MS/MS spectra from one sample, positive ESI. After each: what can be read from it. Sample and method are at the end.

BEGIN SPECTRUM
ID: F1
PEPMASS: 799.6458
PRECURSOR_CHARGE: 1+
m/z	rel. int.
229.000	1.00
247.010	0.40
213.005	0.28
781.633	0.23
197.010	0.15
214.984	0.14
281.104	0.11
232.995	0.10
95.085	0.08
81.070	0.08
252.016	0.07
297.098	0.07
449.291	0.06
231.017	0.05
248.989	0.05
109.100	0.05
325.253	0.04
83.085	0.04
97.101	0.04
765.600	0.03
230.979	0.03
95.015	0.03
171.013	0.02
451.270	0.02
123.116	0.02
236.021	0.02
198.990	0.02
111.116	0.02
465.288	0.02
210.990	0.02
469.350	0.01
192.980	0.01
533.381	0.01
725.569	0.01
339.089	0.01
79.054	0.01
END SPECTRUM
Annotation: Unknown. Elutes at 358 s.

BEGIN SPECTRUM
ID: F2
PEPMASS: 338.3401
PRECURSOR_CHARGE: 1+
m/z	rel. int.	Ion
338.341	1.00	precursor
97.101	0.65	C7H13+
83.085	0.61	C6H11+
321.314	0.42	C22H41O+ (NH3 lost)
95.085	0.40	C7H11+
81.070	0.38	C6H9+
111.116	0.34	C8H15+
121.101	0.32	C9H13+
303.302	0.28	C22H39+ (H2O + NH3 lost)
149.132	0.26	C11H17+
109.101	0.25	C8H13+
114.091	0.24	C6H12NO+
100.075	0.24	C5H10NO+
135.115	0.23	C10H15+
97.064	0.20	C6H9O+
85.101	0.19	C6H13+
123.116	0.18	C9H15+
163.147	0.17	C12H19+
107.085	0.15	C8H11+
111.080	0.15	C7H11O+
128.106	0.15	C7H14NO+
125.095	0.14	C8H13O+
93.069	0.11	C7H9+
139.111	0.10	C9H15O+
86.060	0.10	C4H8NO+
125.132	0.10	C9H17+
142.122	0.09	C8H16NO+
156.138	0.08	C9H18NO+
320.327	0.07
184.169	0.06	C11H22NO+
79.054	0.06	C6H7+
177.162	0.06	C13H21+
178.059	0.06
196.976	0.05
324.189	0.05
191.178	0.05
END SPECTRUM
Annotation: Likely formula C22H43NO ([M+H]+, ion C22H44NO+). Likely class: Fatty Acyls. Estimated probability 0.97. Elutes at 361 s.

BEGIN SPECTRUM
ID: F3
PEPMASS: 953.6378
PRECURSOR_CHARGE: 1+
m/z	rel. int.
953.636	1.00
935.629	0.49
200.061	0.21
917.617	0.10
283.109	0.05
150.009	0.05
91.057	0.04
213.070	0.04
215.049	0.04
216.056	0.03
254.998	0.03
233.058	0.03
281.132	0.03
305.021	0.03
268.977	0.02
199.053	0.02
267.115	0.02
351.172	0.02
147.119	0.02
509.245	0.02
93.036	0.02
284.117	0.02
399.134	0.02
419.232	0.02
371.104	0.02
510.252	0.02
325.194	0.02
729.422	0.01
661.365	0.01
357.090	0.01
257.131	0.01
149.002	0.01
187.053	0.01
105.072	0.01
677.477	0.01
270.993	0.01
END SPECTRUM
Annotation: Precursor loses H2O to 935.629, 2 H2O to 917.617. Elutes at 364 s.

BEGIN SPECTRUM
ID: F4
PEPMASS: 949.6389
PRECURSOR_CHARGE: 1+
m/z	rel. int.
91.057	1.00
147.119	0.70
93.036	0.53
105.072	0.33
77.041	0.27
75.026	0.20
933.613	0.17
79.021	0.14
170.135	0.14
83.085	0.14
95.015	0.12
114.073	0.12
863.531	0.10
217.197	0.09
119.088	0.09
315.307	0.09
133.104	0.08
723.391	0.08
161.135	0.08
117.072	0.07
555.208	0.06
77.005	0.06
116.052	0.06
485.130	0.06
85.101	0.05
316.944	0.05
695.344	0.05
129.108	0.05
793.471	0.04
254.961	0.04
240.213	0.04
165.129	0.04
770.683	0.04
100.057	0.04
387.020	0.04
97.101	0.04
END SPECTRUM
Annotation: No annotation. Elutes at 357 s.

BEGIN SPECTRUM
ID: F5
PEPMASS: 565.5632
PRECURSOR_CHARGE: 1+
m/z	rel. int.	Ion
310.309	1.00	C20H40NO+
282.277	0.98	C18H36NO+
309.325	0.29	C20H41N2+
281.294	0.27	C18H37N2+
299.304	0.20	C18H39N2O+
327.335	0.19	C20H43N2O+
565.561	0.17	precursor
547.552	0.02
431.425	0.01
85.101	0.01
385.799	0.01
END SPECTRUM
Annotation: Likely N-[2-(hexadecanoylamino)ethyl]octadecanamide, CCCCCCCCCCCCCCCCCC(=O)NCCNC(=O)CCCCCCCCCCCCCCC or a close isomer (C36H72N2O2, [M+H]+). Estimated probability 0.73. Elutes at 358 s.
Chance of each structure for C36H72N2O2 [M+H]+: N-[2-(hexadecanoylamino)ethyl]octadecanamide, CCCCCCCCCCCCCCCCCC(=O)NCCNC(=O)CCCCCCCCCCCCCCC 0.73; other 0.27

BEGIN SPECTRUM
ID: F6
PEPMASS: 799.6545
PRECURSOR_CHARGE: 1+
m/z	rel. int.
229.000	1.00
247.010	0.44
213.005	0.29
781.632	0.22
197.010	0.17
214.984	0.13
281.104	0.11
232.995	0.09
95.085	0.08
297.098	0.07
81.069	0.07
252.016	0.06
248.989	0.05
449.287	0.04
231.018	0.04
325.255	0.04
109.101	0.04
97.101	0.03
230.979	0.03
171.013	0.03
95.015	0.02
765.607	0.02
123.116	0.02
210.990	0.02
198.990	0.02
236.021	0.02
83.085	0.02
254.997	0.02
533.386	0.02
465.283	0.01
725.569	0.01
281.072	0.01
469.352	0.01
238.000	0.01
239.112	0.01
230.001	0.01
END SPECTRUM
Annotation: Not annotated. Elutes at 359 s.

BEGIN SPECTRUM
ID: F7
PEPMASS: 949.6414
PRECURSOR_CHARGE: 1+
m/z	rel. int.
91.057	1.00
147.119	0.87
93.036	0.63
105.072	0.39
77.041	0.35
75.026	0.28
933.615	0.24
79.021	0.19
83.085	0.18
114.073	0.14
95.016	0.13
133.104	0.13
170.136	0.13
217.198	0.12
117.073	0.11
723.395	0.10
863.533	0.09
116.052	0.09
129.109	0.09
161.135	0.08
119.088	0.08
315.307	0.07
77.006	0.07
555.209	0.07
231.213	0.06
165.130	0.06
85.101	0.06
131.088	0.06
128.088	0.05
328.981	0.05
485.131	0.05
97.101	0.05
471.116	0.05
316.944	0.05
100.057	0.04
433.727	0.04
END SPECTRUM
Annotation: Not annotated. Elutes at 358 s.

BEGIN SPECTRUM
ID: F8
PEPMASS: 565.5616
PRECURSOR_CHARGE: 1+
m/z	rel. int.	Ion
282.278	1.00	C18H36NO+
310.309	0.96	C20H40NO+
281.294	0.26	C18H37N2+
309.325	0.25	C20H41N2+
299.304	0.22	C18H39N2O+
327.335	0.19	C20H43N2O+
565.556	0.12
547.549	0.02
128.944	0.01
END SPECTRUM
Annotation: Likely N-[2-(hexadecanoylamino)ethyl]octadecanamide, CCCCCCCCCCCCCCCCCC(=O)NCCNC(=O)CCCCCCCCCCCCCCC or a close isomer (C36H72N2O2, [M+H]+). Likely class: Fatty Acyls. Estimated probability 0.73. Elutes at 364 s.
Chance of each structure for C36H72N2O2 [M+H]+: N-[2-(hexadecanoylamino)ethyl]octadecanamide, CCCCCCCCCCCCCCCCCC(=O)NCCNC(=O)CCCCCCCCCCCCCCC 0.73; other 0.27

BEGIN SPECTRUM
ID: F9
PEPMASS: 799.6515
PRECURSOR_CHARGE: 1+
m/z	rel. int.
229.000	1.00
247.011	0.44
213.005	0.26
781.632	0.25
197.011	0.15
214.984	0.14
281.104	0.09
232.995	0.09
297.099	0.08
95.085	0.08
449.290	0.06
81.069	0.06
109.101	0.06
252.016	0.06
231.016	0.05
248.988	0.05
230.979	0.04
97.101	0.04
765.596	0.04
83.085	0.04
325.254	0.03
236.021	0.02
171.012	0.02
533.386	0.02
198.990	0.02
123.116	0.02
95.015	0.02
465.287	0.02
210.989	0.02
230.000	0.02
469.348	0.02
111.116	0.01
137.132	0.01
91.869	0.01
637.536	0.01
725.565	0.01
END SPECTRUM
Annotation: Unknown. Elutes at 361 s.

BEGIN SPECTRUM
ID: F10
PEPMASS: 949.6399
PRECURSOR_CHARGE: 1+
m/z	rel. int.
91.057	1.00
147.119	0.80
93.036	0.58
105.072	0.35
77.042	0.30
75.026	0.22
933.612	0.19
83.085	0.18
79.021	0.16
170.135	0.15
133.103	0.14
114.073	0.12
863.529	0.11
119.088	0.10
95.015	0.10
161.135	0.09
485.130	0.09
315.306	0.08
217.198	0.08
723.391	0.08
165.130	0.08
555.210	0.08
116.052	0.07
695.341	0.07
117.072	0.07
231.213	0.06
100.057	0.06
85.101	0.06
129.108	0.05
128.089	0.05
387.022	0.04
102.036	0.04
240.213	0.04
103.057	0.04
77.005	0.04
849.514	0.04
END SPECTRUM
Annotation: Unassigned. Elutes at 364 s.

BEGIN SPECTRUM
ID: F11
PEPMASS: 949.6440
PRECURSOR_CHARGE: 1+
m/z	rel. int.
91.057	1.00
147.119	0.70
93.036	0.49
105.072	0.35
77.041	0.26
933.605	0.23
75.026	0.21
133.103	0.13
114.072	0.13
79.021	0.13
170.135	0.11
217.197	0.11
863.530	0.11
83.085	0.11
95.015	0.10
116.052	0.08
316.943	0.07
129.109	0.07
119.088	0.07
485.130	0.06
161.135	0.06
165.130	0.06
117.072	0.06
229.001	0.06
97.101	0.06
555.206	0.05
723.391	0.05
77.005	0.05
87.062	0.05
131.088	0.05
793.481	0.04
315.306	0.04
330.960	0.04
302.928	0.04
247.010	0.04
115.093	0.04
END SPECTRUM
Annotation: Not annotated. Elutes at 355 s.

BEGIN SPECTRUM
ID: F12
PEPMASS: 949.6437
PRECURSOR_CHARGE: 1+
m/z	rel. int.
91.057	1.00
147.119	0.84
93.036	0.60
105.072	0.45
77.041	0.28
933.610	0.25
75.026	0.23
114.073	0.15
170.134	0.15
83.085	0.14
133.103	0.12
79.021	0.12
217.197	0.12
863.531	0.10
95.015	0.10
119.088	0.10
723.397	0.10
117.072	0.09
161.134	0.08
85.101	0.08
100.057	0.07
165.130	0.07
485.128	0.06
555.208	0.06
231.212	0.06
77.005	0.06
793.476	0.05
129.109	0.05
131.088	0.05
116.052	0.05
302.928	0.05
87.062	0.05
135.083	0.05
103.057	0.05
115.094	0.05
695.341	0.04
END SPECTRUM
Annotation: Unknown. Elutes at 363 s.

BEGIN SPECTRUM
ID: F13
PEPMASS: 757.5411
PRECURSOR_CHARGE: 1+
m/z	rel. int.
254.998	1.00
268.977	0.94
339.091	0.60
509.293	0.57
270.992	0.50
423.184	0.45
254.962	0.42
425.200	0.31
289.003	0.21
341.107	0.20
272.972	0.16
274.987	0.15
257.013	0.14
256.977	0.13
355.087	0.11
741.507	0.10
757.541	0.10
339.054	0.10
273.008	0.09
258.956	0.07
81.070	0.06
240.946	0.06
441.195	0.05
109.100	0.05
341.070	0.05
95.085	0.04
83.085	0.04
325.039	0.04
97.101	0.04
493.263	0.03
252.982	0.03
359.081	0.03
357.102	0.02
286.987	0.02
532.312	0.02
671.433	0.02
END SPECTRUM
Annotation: No confident match or formula. Elutes at 359 s.

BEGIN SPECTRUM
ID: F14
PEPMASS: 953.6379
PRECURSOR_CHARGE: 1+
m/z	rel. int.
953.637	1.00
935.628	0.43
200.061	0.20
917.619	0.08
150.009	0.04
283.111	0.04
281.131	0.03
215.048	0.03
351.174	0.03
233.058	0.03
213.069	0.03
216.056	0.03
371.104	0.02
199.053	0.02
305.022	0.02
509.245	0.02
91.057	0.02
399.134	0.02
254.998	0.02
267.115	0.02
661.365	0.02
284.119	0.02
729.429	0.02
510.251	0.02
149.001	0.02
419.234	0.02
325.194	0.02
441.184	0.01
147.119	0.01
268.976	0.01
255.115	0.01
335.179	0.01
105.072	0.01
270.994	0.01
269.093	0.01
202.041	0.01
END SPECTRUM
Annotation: Precursor loses H2O to 935.628, 2 H2O to 917.619. Elutes at 358 s.

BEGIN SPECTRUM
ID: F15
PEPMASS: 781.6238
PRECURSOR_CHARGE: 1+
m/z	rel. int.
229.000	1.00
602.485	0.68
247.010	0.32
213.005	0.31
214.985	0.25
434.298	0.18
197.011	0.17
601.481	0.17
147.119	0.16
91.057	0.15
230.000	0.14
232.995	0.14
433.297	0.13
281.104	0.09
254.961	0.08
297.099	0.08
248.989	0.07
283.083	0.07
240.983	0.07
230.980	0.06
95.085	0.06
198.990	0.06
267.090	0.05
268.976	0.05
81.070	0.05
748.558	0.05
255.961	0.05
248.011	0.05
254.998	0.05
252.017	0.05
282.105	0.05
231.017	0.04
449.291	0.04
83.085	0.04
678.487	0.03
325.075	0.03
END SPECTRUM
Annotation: No annotation. Elutes at 363 s.

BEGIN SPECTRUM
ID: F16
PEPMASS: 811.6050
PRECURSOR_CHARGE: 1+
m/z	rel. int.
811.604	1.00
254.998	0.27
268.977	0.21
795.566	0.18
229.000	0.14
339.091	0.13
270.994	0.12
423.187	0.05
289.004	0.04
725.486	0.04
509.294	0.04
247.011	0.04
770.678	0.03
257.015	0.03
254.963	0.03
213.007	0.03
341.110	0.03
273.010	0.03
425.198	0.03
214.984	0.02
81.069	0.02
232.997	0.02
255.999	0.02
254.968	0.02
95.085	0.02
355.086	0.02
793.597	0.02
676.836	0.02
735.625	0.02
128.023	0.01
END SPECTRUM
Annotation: Unassigned. Elutes at 364 s.

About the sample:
MS platform: Q Exactive
Run type: blank
Dataset: Bacterized roots 3 (missing samples)
Keywords: roots, non-targeted metabolomics, roote-microbe-interaction
MassIVE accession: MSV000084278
